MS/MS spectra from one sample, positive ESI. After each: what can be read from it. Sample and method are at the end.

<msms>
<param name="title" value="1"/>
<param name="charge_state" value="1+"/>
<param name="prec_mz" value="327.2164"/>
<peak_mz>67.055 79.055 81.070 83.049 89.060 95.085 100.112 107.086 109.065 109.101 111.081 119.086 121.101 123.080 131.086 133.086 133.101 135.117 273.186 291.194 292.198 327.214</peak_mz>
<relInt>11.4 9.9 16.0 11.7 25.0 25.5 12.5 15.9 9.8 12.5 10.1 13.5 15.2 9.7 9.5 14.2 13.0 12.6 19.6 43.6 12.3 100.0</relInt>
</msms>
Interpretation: Precursor loses 2 H2O to 291.194, 3 H2O to 273.186. Fragments with one fitting formula: 135.117 C10H15+, 133.101 C10H13+, 131.086 C10H11+, 121.101 C9H13+, 119.086 C9H11+, 109.101 C8H13+, 107.086 C8H11+, 100.112 C6H14N+, 95.085 C7H11+, 89.060 C4H9O2+, 81.070 C6H9+, 79.055 C6H7+, 67.055 C5H7+. No confident formula. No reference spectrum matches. Retention 3.5 min.

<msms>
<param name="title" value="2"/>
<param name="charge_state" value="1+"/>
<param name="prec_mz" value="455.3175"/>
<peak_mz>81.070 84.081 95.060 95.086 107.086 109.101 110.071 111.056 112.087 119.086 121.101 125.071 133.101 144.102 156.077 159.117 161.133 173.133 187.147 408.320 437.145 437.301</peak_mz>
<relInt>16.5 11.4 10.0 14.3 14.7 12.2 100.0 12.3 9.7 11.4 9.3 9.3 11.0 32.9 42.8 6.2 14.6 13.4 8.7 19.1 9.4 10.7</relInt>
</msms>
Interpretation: Fragments with one fitting formula: 173.133 C13H17+, 161.133 C12H17+, 159.117 C12H15+, 133.101 C10H13+, 121.101 C9H13+, 119.086 C9H11+, 111.056 C5H7N2O+, 109.101 C8H13+, 107.086 C8H11+, 95.086 C7H11+, 95.060 C5H7N2+, 84.081 C5H10N+, 81.070 C6H9+. No confident formula. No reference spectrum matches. Retention 3.6 min.

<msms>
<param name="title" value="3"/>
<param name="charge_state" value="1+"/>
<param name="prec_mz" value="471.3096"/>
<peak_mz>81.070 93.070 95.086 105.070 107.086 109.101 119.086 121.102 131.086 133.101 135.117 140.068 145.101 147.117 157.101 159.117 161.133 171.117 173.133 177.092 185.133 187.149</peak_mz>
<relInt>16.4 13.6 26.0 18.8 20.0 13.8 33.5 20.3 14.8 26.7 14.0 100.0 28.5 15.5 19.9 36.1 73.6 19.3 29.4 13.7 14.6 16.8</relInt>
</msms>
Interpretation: The ion is C29H43O5+. Retention 3.6 min.
Assigned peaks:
187.149 C14H19+
185.133 C14H17+
177.092 C11H13O2+
173.133 C13H17+
171.117 C13H15+
161.133 C12H17+
159.117 C12H15+
157.101 C12H13+
147.117 C11H15+
145.101 C11H13+
135.117 C10H15+
133.101 C10H13+
131.086 C10H11+
121.102 C9H13+
119.086 C9H11+
109.101 C8H13+
107.086 C8H11+
105.070 C8H9+
95.086 C7H11+
93.070 C7H9+
81.070 C6H9+

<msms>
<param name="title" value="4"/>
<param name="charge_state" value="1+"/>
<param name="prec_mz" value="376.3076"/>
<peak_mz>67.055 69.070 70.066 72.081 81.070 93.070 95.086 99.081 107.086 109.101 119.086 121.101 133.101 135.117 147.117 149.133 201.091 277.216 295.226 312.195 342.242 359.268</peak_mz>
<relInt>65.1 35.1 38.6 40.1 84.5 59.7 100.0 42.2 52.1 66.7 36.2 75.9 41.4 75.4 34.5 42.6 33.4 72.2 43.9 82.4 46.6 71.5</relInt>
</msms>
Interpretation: Best ion formula, uncertain: C20H42NO5+. Another ion of the same compound would help confirm this. Retention 3.6 min.
Assigned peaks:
295.226 C18H31O3+ loss of C2H11NO2
277.216 C18H29O2+ loss of C2H13NO3
149.133 C11H17+
147.117 C11H15+
135.117 C10H15+
133.101 C10H13+
121.101 C9H13+
119.086 C9H11+
109.101 C8H13+
107.086 C8H11+
99.081 C6H11O+
95.086 C7H11+
93.070 C7H9+
81.070 C6H9+
69.070 C5H9+
67.055 C5H7+

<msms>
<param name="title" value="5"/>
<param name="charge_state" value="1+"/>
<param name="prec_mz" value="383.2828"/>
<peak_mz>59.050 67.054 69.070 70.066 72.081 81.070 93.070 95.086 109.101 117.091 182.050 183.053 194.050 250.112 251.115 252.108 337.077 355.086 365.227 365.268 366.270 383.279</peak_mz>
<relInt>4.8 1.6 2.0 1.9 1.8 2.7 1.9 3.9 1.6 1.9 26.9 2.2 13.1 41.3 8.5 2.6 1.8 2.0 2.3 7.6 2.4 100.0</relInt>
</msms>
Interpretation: Fragments with one fitting formula: 95.086 C7H11+, 81.070 C6H9+, 59.050 C3H7O+. No confident formula. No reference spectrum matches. Retention 3.7 min.

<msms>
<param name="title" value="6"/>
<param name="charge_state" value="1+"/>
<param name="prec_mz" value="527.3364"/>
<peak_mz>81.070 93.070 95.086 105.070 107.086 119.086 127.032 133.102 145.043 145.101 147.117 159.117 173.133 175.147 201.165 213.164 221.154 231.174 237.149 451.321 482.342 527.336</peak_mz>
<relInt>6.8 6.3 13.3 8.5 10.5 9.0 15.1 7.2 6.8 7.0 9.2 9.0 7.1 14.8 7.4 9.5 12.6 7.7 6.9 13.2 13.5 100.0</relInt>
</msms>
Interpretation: Best ion formula, uncertain: C27H47N2O8+. This scan alone may not settle the call. Retention 3.7 min.
Assigned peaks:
527.336 C27H47N2O8+ (precursor)
237.149 C14H21O3+
231.174 C16H23O+
221.154 C14H21O2+
213.164 C16H21+
201.165 C15H21+
175.147 C13H19+
173.133 C13H17+
159.117 C12H15+
147.117 C11H15+
145.101 C11H13+
133.102 C10H13+
119.086 C9H11+
107.086 C8H11+
105.070 C8H9+
95.086 C7H11+
93.070 C7H9+
81.070 C6H9+

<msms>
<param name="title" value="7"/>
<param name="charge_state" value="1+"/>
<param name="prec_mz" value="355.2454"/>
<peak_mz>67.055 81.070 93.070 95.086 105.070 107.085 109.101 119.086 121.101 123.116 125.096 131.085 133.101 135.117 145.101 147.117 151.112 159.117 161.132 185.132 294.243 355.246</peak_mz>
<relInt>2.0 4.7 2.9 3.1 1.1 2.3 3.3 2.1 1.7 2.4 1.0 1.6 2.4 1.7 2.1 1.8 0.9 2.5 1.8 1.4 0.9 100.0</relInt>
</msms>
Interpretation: Fragments with one fitting formula: 161.132 C12H17+, 159.117 C12H15+, 147.117 C11H15+, 145.101 C11H13+, 135.117 C10H15+, 133.101 C10H13+, 131.085 C10H11+, 123.116 C9H15+, 121.101 C9H13+, 119.086 C9H11+, 109.101 C8H13+, 107.085 C8H11+, 105.070 C8H9+, 95.086 C7H11+, 93.070 C7H9+, 81.070 C6H9+, 67.055 C5H7+. No confident formula. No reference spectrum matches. Retention 3.7 min.

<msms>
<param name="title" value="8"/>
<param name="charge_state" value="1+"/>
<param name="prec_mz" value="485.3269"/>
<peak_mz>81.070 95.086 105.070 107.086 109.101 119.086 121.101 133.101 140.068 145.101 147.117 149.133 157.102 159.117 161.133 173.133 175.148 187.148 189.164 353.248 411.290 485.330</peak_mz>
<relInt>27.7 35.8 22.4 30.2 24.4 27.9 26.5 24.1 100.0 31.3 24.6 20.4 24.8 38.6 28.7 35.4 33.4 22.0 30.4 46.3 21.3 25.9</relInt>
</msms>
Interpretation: The ion is C30H45O5+. This scan alone may not settle the call. Retention 3.7 min.
Assigned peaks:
485.330 C30H45O5+ (precursor)
411.290 C27H39O3+ loss of C3H6O2
353.248 C24H33O2+
189.164 C14H21+
187.148 C14H19+
175.148 C13H19+
173.133 C13H17+
161.133 C12H17+
159.117 C12H15+
157.102 C12H13+
149.133 C11H17+
147.117 C11H15+
145.101 C11H13+
133.101 C10H13+
121.101 C9H13+
119.086 C9H11+
109.101 C8H13+
107.086 C8H11+
105.070 C8H9+
95.086 C7H11+
81.070 C6H9+

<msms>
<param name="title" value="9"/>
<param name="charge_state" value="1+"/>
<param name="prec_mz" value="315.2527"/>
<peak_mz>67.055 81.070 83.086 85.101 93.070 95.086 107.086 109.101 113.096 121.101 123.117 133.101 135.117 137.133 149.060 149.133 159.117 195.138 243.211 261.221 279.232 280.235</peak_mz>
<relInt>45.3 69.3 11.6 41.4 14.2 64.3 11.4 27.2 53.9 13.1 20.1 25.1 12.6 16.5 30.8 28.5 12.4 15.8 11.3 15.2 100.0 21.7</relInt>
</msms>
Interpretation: Ion C18H35O4+, likely [M+H]+ of C18H34O4; structure open. Class: Fatty Acyls. Retention 3.9 min.
Assigned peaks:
279.232 C18H31O2+ loss of 2 H2O
261.221 C18H29O+ loss of 3 H2O
243.211 C18H27+ loss of H8O4
159.117 C12H15+
149.133 C11H17+
137.133 C10H17+
135.117 C10H15+
133.101 C10H13+
123.117 C9H15+
121.101 C9H13+
113.096 C7H13O+
109.101 C8H13+
107.086 C8H11+
95.086 C7H11+
93.070 C7H9+
85.101 C6H13+
83.086 C6H11+
81.070 C6H9+
67.055 C5H7+

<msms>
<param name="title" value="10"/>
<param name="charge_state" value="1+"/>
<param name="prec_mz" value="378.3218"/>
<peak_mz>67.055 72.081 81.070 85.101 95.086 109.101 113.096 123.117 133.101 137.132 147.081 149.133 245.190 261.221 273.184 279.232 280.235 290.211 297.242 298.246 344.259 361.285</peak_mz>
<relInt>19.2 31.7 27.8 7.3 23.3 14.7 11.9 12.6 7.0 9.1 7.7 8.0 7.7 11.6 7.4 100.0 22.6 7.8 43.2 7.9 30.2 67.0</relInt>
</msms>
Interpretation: Best ion formula, uncertain: C20H44NO5+. Retention 4.0 min.
Assigned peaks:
297.242 C18H33O3+ loss of C2H11NO2
279.232 C18H31O2+ loss of C2H13NO3
261.221 C18H29O+
149.133 C11H17+
147.081 C10H11O+
137.132 C10H17+
133.101 C10H13+
123.117 C9H15+
113.096 C7H13O+
109.101 C8H13+
95.086 C7H11+
85.101 C6H13+
81.070 C6H9+
67.055 C5H7+

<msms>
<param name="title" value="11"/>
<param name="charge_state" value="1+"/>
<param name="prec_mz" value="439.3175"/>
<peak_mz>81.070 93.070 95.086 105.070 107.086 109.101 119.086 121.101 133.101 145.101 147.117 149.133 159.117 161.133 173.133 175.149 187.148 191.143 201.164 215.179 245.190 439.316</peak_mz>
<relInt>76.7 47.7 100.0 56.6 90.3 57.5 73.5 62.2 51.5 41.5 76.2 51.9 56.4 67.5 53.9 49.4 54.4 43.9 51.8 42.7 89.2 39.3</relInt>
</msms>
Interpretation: The ion is C29H43O3+. This scan alone may not settle the call. Retention 4.1 min.
Assigned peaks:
245.190 C17H25O+
215.179 C16H23+
201.164 C15H21+
191.143 C13H19O+
187.148 C14H19+
175.149 C13H19+
173.133 C13H17+
161.133 C12H17+
159.117 C12H15+
149.133 C11H17+
147.117 C11H15+
145.101 C11H13+
133.101 C10H13+
121.101 C9H13+
119.086 C9H11+
109.101 C8H13+
107.086 C8H11+
105.070 C8H9+
95.086 C7H11+
93.070 C7H9+
81.070 C6H9+

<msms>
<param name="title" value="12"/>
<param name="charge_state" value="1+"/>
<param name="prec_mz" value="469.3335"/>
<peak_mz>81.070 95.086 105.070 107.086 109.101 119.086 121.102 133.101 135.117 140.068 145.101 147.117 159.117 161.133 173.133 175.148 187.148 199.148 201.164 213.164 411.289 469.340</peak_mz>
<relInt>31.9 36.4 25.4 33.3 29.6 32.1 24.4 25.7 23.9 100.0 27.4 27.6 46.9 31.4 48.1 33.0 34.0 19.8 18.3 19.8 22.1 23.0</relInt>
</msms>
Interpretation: The ion is C30H45O4+. Retention 4.1 min.
Assigned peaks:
411.289 C27H39O3+ loss of C3H6O
213.164 C16H21+
201.164 C15H21+
199.148 C15H19+
187.148 C14H19+
175.148 C13H19+
173.133 C13H17+
161.133 C12H17+
159.117 C12H15+
147.117 C11H15+
145.101 C11H13+
135.117 C10H15+
133.101 C10H13+
121.102 C9H13+
119.086 C9H11+
109.101 C8H13+
107.086 C8H11+
105.070 C8H9+
95.086 C7H11+
81.070 C6H9+

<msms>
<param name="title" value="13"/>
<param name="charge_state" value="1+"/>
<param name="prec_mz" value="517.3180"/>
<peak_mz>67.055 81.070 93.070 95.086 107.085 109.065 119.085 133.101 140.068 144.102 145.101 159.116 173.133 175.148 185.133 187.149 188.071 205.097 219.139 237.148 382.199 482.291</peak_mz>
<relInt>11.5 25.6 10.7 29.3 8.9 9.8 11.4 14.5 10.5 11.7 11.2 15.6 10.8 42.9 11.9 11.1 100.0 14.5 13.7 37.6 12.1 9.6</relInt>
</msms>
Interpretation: Best ion formula, uncertain: C30H45O7+. Retention 4.1 min.
Assigned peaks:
382.199 C20H30O7+•
237.148 C14H21O3+
219.139 C14H19O2+
187.149 C14H19+
185.133 C14H17+
175.148 C13H19+
173.133 C13H17+
159.116 C12H15+
145.101 C11H13+
133.101 C10H13+
119.085 C9H11+
109.065 C7H9O+
107.085 C8H11+
95.086 C7H11+
93.070 C7H9+
81.070 C6H9+
67.055 C5H7+

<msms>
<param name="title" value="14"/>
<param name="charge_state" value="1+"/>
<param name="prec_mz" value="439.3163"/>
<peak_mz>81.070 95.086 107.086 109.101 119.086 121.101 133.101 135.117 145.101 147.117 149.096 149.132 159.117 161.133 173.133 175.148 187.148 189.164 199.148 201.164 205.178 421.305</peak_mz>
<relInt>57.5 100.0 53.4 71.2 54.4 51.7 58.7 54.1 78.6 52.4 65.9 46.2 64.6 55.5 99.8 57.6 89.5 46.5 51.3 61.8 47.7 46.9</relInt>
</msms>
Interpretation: Best ion formula, uncertain: C24H43N2O5+. Another ion of the same compound would help confirm this. Retention 4.3 min.
Assigned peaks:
421.305 C24H41N2O4+ loss of H2O
201.164 C15H21+
199.148 C15H19+
189.164 C14H21+
187.148 C14H19+
175.148 C13H19+
173.133 C13H17+
161.133 C12H17+
159.117 C12H15+
149.132 C11H17+
149.096 C10H13O+
147.117 C11H15+
145.101 C11H13+
135.117 C10H15+
133.101 C10H13+
121.101 C9H13+
119.086 C9H11+
109.101 C8H13+
107.086 C8H11+
95.086 C7H11+
81.070 C6H9+

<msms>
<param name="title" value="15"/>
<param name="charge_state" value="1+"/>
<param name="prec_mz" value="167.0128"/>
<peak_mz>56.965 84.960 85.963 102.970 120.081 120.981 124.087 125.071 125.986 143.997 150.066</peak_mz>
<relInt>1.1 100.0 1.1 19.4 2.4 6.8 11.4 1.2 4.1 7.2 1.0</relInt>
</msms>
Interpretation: Reads as calcium adduct ion (CaC5H7N2O2+). Retention 4.4 min.

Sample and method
Sample origin: Mus musculus
MS platform: Q Exactive
Preparation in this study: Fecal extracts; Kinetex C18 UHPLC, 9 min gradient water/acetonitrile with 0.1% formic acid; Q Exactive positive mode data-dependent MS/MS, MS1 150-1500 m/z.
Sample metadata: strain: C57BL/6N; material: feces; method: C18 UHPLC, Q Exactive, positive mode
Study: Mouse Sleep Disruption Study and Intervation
